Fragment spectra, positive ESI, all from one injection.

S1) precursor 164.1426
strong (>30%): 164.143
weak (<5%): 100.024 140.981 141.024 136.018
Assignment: Ion formula probably C11H18N+. Eluted at 115 s.

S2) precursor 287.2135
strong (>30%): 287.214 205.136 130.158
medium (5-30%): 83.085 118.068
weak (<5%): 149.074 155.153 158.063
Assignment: Tentative formulas, best first: C15H31N2OS+ 0.82. The first would be C15H30N2OS as [M+H]+. Assuming C15H31N2OS+: fragments: 205.136 C9H21N2OS+, 158.063 C7H12NOS+, 155.153 C9H19N2+, 149.074 C5H13N2OS+, 130.158 C8H20N+, 118.068 C5H12NS+, 83.085 C6H11+. Eluted at 534 s.

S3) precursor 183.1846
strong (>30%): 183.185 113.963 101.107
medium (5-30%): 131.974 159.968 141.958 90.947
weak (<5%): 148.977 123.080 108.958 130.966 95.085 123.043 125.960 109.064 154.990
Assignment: Ion formula probably C11H23N2+. This scan alone may not settle the call. Eluted at 301 s.

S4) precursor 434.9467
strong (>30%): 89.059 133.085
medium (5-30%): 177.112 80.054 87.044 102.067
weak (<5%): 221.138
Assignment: By mass alone: 133.085 C6H13O3+, 89.059 C4H9O2+, 87.044 C4H7O2+. Eluted at 356 s.

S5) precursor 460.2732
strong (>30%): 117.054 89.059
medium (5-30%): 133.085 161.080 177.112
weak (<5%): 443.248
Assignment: [M+NH4]+ of C19H38O11, probably COC(=O)COCCOCCOCCOCCOCCOCCOCCOCCO. Confidence 0.74. Eluted at 268 s.
Ranked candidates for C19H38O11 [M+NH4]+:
- COC(=O)COCCOCCOCCOCCOCCOCCOCCOCCO (0.74)
- O=C(O)CCOCCOCCOCCOCCOCCOCCOCCOCCO (0.05)
- other (0.21)
Assigned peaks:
- 89.059 C4H9O2+ from *CCOCCO
- 117.054 C5H9O3+
- 133.085 C6H13O3+ from *CCOCCOCCO
- 161.080 C7H13O4+
- 177.112 C8H17O4+ from *CCOCCOCCOCCO
- 443.248 C19H39O11+ (loss of NH3)

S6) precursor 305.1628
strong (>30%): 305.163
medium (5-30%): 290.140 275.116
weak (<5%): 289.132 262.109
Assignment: Likely formula C20H20N2O ([M+H]+, ion C20H21N2O+). Confidence 0.77. Eluted at 445 s.
Ranked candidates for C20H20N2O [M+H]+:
- Cc1coc2c3ccc4c(c3c3[nH]cnc3c12)CCCC4(C)C (0.12)
- other (0.88)
Assigned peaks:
- 275.116 C18H15N2O+ (loss of C2H6)
- 289.132 C19H17N2O+ (loss of CH4)
- 290.140 C19H18N2O+•
- 305.163 precursor

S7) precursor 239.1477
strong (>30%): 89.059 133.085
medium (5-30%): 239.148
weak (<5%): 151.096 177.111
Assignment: [M+H]+ of C10H22O6, probably pentaethylene glycol, OCCOCCOCCOCCOCCO. Confidence 0.90. Eluted at 148 s.
Ranked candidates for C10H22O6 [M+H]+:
- pentaethylene glycol, OCCOCCOCCOCCOCCO (0.90)
- other (0.10)
Assigned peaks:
- 89.059 C4H9O2+ from *CCOCCO
- 133.085 C6H13O3+ from *CCOCCOCCO
- 151.096 C6H15O4+ from *OCCOCCOCCO
- 177.111 C8H17O4+ from *CCOCCOCCOCCO
- 239.148 precursor

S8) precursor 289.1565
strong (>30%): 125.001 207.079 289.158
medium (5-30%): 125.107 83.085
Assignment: Ion formula probably C13H25N2O3S+. Confidence 0.67. Eluted at 425 s.
Ranked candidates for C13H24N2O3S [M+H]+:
- (cyclohexylamino)-cyclohexyliminomethanesulfonic acid, O=S(=O)(O)C(=NC1CCCCC1)NC1CCCCC1 (0.46)
- other (0.54)
Assigned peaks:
- 83.085 C6H11+
- 125.107 C7H13N2+
- 207.079 C7H15N2O3S+ (loss of C6H10)
- 289.158 precursor

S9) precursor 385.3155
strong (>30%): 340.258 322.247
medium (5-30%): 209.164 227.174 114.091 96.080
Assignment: Losses from the precursor: C2H7N to 340.258. Tentative formulas, best first: C20H41N4O3+ 0.82. The first would be C20H40N4O3 as [M+H]+. Assuming C20H41N4O3+: fragment formulas: 340.258 C18H34N3O3+, 322.247 C18H32N3O2+, 227.174 C12H23N2O2+, 209.164 C12H21N2O+, 114.091 C6H12NO+, 96.080 C6H10N+. Eluted at 222 s.

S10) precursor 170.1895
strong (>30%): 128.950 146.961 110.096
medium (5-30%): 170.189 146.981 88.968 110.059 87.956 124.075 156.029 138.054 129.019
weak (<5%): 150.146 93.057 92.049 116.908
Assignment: Ion formula probably C11H24N+. This spectrum alone may not be enough to confirm it. Some main peaks are unassigned, so the spectrum may be mixed. Eluted at 154 s.

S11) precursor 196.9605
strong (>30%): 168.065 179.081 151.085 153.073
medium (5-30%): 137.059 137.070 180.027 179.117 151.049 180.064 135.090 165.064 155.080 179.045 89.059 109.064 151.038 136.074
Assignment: Likely inorganic or metal-containing ion. This scan alone may not settle the call. Confidence 0.73. Eluted at 39 s.

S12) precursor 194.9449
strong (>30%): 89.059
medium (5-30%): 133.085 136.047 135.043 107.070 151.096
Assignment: Unassigned. Eluted at 38 s.

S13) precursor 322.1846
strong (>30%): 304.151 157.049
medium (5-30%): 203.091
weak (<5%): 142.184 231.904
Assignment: Ion formula probably C14H28NO7+. Confidence 0.64. Eluted at 406 s.
Assigned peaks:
- 157.049 C7H9O4+
- 203.091 C9H15O5+

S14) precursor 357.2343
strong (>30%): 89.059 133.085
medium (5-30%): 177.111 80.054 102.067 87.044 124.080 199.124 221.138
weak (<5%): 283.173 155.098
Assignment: By mass alone: 133.085 C6H13O3+, 89.059 C4H9O2+, 87.044 C4H7O2+. Eluted at 287 s.

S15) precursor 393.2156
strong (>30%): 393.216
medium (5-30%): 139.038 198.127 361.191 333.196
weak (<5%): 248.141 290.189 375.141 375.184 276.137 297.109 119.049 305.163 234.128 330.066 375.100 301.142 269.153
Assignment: Likely formula C24H28N2O3 ([M+H]+, ion C24H29N2O3+). Confidence 0.85. Eluted at 359 s.
Assigned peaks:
- 119.049 C8H7O+
- 139.038 C7H7O3+
- 198.127 C14H16N+
- 248.141 C18H18N+
- 269.153 C18H21O2+
- 276.137 C19H18NO+
- 290.189 C21H24N+
- 305.163 C20H21N2O+ (loss of C4H8O2)
- 361.191 C23H25N2O2+ (loss of CH4O)
- 393.216 precursor

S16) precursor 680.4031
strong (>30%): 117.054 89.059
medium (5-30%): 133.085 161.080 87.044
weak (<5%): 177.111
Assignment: [M+NH4]+ of C29H58O16; best candidate, uncertain: COC(=O)COCCOCCOCCOCCOCCOCCOCCOCCOCCOCCOCCOCCOCCO. Likely class: Carboxylic acids and derivatives. Confidence 0.69. Eluted at 319 s.
Ranked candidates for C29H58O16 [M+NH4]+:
- COC(=O)COCCOCCOCCOCCOCCOCCOCCOCCOCCOCCOCCOCCOCCO (0.69)
- O=C(O)CCOCCOCCOCCOCCOCCOCCOCCOCCOCCOCCOCCOCCOCCO (0.03)
- other (0.28)
Assigned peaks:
- 87.044 C4H7O2+
- 89.059 C4H9O2+
- 117.054 C5H9O3+
- 133.085 C6H13O3+
- 161.080 C7H13O4+
- 177.111 C8H17O4+

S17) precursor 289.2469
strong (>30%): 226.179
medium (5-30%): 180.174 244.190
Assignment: Ion formula probably C15H33N2O3+. Confidence 0.50. Eluted at 442 s.
Assigned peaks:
- 180.174 C12H22N+
- 226.179 C13H24NO2+ (loss of C2H9NO)
- 244.190 C13H26NO3+ (loss of C2H7N)

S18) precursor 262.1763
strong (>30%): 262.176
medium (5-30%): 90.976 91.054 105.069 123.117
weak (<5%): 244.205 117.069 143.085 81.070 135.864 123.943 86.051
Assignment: Ion formula C14H25NNaO2+; adduct and structure open. This ion alone may not settle the call. Confidence 0.97. Eluted at 510 s.
Assigned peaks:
- 81.070 C6H9+
- 91.054 C7H7+
- 105.069 C8H9+
- 117.069 C9H9+
- 123.117 C9H15+
- 143.085 C11H11+
- 262.176 precursor

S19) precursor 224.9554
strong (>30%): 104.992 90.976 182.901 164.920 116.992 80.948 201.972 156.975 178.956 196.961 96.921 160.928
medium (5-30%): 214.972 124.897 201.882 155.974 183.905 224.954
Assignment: Likely inorganic or metal-containing ion. Confidence 0.65. Eluted at 37 s.

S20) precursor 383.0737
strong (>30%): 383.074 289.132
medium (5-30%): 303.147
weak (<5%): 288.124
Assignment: Ion formula probably C20H20BrN2O+. This scan alone may not settle the call. Confidence 0.69. Eluted at 436 s.
Assigned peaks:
- 289.132 C19H17N2O+ (loss of CH3Br)
- 303.147 C20H19N2O+ (loss of HBr)
- 383.074 precursor

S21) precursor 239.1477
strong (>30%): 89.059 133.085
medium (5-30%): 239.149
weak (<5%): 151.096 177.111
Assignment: [M+H]+ of C10H22O6, probably pentaethylene glycol, OCCOCCOCCOCCOCCO. Confidence 0.90. Eluted at 121 s.
Ranked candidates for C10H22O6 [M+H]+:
- pentaethylene glycol, OCCOCCOCCOCCOCCO (0.90)
- other (0.10)
Assigned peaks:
- 89.059 C4H9O2+ from *CCOCCO
- 133.085 C6H13O3+ from *CCOCCOCCO
- 151.096 C6H15O4+ from *OCCOCCOCCO
- 177.111 C8H17O4+ from *CCOCCOCCOCCO
- 239.149 precursor

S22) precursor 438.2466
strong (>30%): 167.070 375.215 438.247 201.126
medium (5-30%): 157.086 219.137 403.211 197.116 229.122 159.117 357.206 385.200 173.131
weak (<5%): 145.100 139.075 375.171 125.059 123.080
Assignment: Ion formula probably C23H36NO7+. Confidence 0.83. Eluted at 451 s.
Assigned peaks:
- 123.080 C8H11O+
- 125.059 C7H9O2+
- 139.075 C8H11O2+
- 145.100 C11H13+
- 157.086 C8H13O3+
- 159.117 C12H15+
- 167.070 C9H11O3+
- 173.131 C13H17+
- 197.116 C11H17O3+
- 201.126 C14H17O+
- 219.137 C14H19O2+
- 229.122 C15H17O2+
- 375.215 C22H31O5+ (loss of CH5NO2)
- 385.200 C23H29O5+ (loss of 2 H2O + NH3)
- 403.211 C23H31O6+ (loss of H2O + NH3)
- 438.247 precursor

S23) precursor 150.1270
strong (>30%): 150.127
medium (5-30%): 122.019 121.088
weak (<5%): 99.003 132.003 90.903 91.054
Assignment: Ion formula C10H16N+; adduct and structure open. Eluted at 116 s.

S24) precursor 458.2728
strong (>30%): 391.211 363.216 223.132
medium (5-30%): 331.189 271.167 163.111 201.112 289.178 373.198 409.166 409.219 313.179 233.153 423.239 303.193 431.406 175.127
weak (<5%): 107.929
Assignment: Likely formula C23H36O8 ([M+NH4]+, ion C23H40NO8+). Confidence 0.72. Eluted at 556 s.
Assigned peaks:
- 163.111 C11H15O+
- 201.112 C10H17O4+
- 223.132 C13H19O3+
- 233.153 C15H21O2+
- 313.179 C20H25O3+
- 331.189 C20H27O4+
- 363.216 C21H31O5+ (loss of C2H9NO3)
- 373.198 C22H29O5+ (loss of CH11NO3)
- 391.211 C22H31O6+ (loss of CH9NO2)
- 409.219 C22H33O7+ (loss of CH7NO)

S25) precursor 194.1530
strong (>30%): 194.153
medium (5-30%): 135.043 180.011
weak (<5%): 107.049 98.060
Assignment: Ion formula probably C12H20NO+. Eluted at 442 s.

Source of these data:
Source given for the study: environmental samples
Acquired on: Q Exactive
Material: soil dissolved organic matter
Setting: Amazon rain-forest soil
Method: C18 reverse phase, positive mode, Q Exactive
Extract: solid phase extraction (PPL), methanol
Dataset: Soil DOM
